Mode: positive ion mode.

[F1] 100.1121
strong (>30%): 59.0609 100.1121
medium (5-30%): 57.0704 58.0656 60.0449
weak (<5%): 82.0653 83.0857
Ion C6H14N+, likely [M+H]+ of C6H13N; structure open. Much of the strong signal is not assigned to this ion. RT = 7.5 min

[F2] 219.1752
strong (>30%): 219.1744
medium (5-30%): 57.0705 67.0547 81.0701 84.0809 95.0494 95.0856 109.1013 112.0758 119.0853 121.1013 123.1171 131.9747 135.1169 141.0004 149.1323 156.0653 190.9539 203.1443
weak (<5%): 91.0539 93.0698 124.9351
Low-mass fragments fit 149.1323 C11H17+, 135.1169 C10H15+, 123.1171 C9H15+, 119.0853 C9H11+, 109.1013 C8H13+, 95.0856 C7H11+, 95.0494 C6H7O+, 93.0698 C7H9+, 91.0539 C7H7+, 81.0701 C6H9+, 67.0547 C5H7+, 57.0705 C4H9+. RT = 8.6 min

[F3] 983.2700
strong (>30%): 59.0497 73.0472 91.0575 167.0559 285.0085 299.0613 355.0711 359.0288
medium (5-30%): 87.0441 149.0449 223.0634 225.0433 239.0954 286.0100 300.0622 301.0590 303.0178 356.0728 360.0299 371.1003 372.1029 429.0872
Likely siloxane background ion. Estimated probability 0.95. RT = 7.5 min

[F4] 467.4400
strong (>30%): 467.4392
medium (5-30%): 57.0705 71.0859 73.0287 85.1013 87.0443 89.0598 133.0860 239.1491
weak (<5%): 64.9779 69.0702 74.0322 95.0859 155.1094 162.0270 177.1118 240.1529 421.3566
Low-mass fragments fit 89.0598 C4H9O2+, 87.0443 C4H7O2+, 85.1013 C6H13+, 73.0287 C3H5O2+, 71.0859 C5H11+, 69.0702 C5H9+, 57.0705 C4H9+. RT = 7.5 min

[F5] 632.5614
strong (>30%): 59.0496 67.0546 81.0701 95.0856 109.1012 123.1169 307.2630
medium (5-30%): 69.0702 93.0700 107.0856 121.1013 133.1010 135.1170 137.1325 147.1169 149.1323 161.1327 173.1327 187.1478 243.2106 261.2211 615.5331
[M+NH4]+ of C40H70O4; a weak lead is CCCCCC=CCC=CCCCCCCCC(=O)OC(C)C(C)OC(=O)CCCCCCCC=CCC=CCCCCC or something close to it. Estimated probability 0.51. RT = 7.6 min.
Peak assignments: m/z 615.5331 C40H71O4+ | m/z 307.2630 C20H35O2+ | m/z 261.2211 C18H29O+ | m/z 243.2106 C18H27+ | m/z 187.1478 C14H19+ | m/z 173.1327 C13H17+ | m/z 161.1327 C12H17+ | m/z 149.1323 C11H17+ | m/z 147.1169 C11H15+ | m/z 137.1325 C10H17+ | m/z 135.1170 C10H15+ | m/z 123.1169 C9H15+ | m/z 109.1012 C8H13+ | m/z 107.0856 C8H11+ | m/z 95.0856 C7H11+ | m/z 93.0700 C7H9+ | m/z 81.0701 C6H9+ | m/z 69.0702 C5H9+ | m/z 67.0546 C5H7+ | m/z 59.0496 C3H7O+
Chance of each structure for C40H70O4 [M+NH4]+: 4% 3-octadeca-9,12-dienoyloxybutyl octadeca-9,12-dienoate, CCCCCC=CCC=CCCCCCCCC(=O)OCCC(C)OC(=O)CCCCCCCC=CCC=CCCCCC | 4% CCCCCC=CCC=CCCCCCCCC(=O)OCC(CC)OC(=O)CCCCCCCC=CCC=CCCCCC | 3% CCCCCC=CCC=CCCCCCCCC(=O)OC(C)C(C)OC(=O)CCCCCCCC=CCC=CCCCCC | 89% not listed

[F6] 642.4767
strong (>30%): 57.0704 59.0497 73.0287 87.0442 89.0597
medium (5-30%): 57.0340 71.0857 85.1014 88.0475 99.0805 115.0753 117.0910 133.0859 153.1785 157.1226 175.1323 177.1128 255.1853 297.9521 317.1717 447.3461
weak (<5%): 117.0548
Ion C32H68NO11+, likely [M+NH4]+ of C32H64O11; structure open. A better scan would help confirm this. Estimated probability 0.85. RT = 7.4 min.
Peak assignments: m/z 177.1128 C8H17O4+ | m/z 175.1323 C9H19O3+ | m/z 157.1226 C9H17O2+ | m/z 117.0910 C6H13O2+ | m/z 117.0548 C5H9O3+ | m/z 115.0753 C6H11O2+ | m/z 99.0805 C6H11O+ | m/z 89.0597 C4H9O2+ | m/z 87.0442 C4H7O2+ | m/z 85.1014 C6H13+ | m/z 73.0287 C3H5O2+ | m/z 71.0857 C5H11+ | m/z 59.0497 C3H7O+ | m/z 57.0704 C4H9+ | m/z 57.0340 C3H5O+
Chance of each structure for C32H64O11 [M+NH4]+: 12% CCCCCCCCCCCCCOCCOCCOCCOCCOCCOCCOCCOCCOCCOC=O (in silico) | 4% CCCCCCCCCCCCCOCCOCCOCCOCCOCCOCCOCCOCCOCCC(=O)O | 84% not listed

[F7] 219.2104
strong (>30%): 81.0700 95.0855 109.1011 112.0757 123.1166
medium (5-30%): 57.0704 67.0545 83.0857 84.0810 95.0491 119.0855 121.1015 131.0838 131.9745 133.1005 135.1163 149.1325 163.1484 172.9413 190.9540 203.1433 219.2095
Mass differences fit C4H8 to 163.1484. Low-mass fragments fit 163.1484 C12H19+, 149.1325 C11H17+, 135.1163 C10H15+, 123.1166 C9H15+, 119.0855 C9H11+, 109.1011 C8H13+, 95.0855 C7H11+, 83.0857 C6H11+, 81.0700 C6H9+, 67.0545 C5H7+, 57.0704 C4H9+. RT = 8.7 min

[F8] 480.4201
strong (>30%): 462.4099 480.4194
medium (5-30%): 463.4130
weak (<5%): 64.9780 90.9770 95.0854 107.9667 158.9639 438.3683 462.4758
Tentative composition C33H54NO+. Estimated probability 0.57. RT = 7.6 min.
Peak assignments: m/z 480.4194 C33H54NO+ precursor | m/z 462.4099 C33H52N+

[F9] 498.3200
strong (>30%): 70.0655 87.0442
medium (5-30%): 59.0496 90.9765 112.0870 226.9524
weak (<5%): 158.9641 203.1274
Low-mass fragments fit 112.0870 C5H10N3+, 87.0442 C4H7O2+, 70.0655 C4H8N+, 59.0496 C3H7O+. RT = 7.6 min

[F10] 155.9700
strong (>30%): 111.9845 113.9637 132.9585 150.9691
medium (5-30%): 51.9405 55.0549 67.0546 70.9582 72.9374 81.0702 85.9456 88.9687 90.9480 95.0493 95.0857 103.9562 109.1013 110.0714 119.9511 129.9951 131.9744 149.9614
Likely inorganic or metal-containing ion. Estimated probability 0.80. RT = 8.8 min

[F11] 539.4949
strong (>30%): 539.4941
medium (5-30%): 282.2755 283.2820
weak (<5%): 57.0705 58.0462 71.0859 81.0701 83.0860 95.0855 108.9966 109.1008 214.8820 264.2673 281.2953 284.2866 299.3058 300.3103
Low-mass fragments fit 109.1008 C8H13+, 95.0855 C7H11+, 83.0860 C6H11+, 81.0701 C6H9+, 71.0859 C5H11+, 57.0705 C4H9+. RT = 7.6 min

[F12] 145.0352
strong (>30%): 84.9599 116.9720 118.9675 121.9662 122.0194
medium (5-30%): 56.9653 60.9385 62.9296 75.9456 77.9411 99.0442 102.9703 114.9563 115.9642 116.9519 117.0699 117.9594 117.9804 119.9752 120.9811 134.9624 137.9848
Low-mass fragments fit 99.0442 C5H7O2+. RT = 8.8 min

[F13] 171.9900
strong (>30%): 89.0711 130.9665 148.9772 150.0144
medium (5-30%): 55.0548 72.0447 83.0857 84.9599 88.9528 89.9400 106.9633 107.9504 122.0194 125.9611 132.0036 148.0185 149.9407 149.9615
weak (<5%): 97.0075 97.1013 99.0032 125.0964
Likely iron adduct ion: FeC2H9N2O2Na+. Estimated probability 0.94. RT = 8.2 min

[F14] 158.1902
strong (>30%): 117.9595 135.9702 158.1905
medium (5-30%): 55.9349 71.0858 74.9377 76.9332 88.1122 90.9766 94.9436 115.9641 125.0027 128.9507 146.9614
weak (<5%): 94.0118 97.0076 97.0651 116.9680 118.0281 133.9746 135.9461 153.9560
Tentative composition C10H24N+. RT = 7.7 min

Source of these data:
Organism: Homo sapiens
Acquired on: Q Exactive
Sample: method: C18 positive ESI, Q Exactive; material: arm skin; extract: ethanol-water (9:1); clinical group: healthy
Title: Amerindians UrbanizationGradient
